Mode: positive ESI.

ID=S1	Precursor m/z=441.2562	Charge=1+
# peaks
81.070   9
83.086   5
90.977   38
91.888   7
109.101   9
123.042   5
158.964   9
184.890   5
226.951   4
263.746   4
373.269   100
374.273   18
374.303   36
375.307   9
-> Low-mass fragments fit 109.101 C8H13+, 83.086 C6H11+, 81.070 C6H9+. RT 6.4 min.

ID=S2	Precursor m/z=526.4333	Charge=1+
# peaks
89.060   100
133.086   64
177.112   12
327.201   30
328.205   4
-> Tentatively CCCCCCCCCCCCCOCCOCCOCCOCCOCCOCCOCCO or a related isomer (C27H56O8, [M+NH4]+). Confidence 0.67. RT 6.2 min.
Annotated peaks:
  327.201 C14H31O8+
Possible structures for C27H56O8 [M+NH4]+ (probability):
  CCCCCCCCCCCCCOCCOCCOCCOCCOCCOCCOCCO, p=0.67
  CC(C)CCCCCCCCCCOCCOCCOCCOCCOCCOCCOCCO, p=0.04
  something else, p=0.29

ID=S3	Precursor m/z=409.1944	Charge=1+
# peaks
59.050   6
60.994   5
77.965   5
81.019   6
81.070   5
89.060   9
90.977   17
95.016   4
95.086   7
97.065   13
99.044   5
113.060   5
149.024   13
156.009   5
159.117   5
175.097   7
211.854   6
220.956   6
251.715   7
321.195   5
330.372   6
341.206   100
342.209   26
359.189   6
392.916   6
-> Low-mass fragments fit 113.060 C6H9O2+, 97.065 C6H9O+, 95.086 C7H11+, 89.060 C4H9O2+, 81.070 C6H9+, 59.050 C3H7O+. RT 5.9 min.

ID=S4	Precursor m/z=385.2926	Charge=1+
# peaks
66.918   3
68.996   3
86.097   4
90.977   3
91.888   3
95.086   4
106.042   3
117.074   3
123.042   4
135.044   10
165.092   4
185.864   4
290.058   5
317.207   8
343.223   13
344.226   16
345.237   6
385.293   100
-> Low-mass fragments fit 95.086 C7H11+, 86.097 C5H12N+. Commonly read as 86.097 (leucine or isoleucine immonium), though other structures fit. RT 6.2 min.

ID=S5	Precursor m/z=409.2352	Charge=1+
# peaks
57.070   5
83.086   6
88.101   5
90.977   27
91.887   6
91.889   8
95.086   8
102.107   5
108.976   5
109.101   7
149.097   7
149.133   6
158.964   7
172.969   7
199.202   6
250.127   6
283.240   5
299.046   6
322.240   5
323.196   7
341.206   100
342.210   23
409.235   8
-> Ion formula probably C24H34NaO4+. This ion alone may not settle the call. RT 5.4 min.

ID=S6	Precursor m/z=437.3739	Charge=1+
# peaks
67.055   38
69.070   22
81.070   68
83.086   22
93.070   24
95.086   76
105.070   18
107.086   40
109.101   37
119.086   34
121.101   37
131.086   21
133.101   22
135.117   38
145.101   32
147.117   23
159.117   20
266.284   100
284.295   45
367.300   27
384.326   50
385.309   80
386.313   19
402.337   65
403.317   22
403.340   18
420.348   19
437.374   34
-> Ion formula probably C26H49N2O3+. Confidence 0.70. RT 5.4 min.
Annotated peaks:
  437.374 precursor
  420.348 C26H46NO3+ (NH3 lost)
  402.337 C26H44NO2+ (H2O + NH3 lost)
  384.326 C26H42NO+ (2 H2O + NH3 lost)
  284.295 C18H38NO+
  266.284 C18H36N+
  159.117 C12H15+
  147.117 C11H15+
  145.101 C11H13+
  135.117 C10H15+
  133.101 C10H13+
  131.086 C10H11+
  121.101 C9H13+
  119.086 C9H11+
  109.101 C8H13+
  107.086 C8H11+
  105.070 C8H9+
  95.086 C7H11+
  93.070 C7H9+
  83.086 C6H11+
  81.070 C6H9+
  69.070 C5H9+
  67.055 C5H7+

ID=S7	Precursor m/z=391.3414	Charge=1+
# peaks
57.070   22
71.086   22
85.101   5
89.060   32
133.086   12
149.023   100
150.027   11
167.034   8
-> Ion formula probably C22H47O5+. RT 6.7 min.

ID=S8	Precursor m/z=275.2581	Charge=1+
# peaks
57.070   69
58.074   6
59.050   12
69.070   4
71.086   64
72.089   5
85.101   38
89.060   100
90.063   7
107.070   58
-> [M+H]+ of C16H34O3; probably 2-(2-dodecoxyethoxy)ethanol, CCCCCCCCCCCCOCCOCCO or a near isomer. Confidence 0.77. RT 6.1 min.
Annotated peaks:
  107.070 C4H11O3+
  85.101 C6H13+
  71.086 C5H11+
  69.070 C5H9+
  59.050 C3H7O+
  57.070 C4H9+
Possible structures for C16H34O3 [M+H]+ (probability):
  2-(2-dodecoxyethoxy)ethanol, CCCCCCCCCCCCOCCOCCO, p=0.77
  something else, p=0.23

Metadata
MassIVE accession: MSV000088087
